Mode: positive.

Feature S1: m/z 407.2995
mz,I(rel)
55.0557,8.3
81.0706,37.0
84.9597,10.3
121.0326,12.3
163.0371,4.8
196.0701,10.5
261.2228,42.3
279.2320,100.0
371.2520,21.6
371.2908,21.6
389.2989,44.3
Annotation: Tentative composition C21H43O7+. Confidence 0.68. RT 18.8 min.
Peaks:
  279.2320 C18H31O2+ (C3H12O5 lost)
  261.2228 C18H29O+ (C3H14O6 lost)
  81.0706 C6H9+

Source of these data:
Source given for the study: vinegar
MS platform: Agilent 5977B,  TripleTOF5600
Material: commercial vinegar
Project: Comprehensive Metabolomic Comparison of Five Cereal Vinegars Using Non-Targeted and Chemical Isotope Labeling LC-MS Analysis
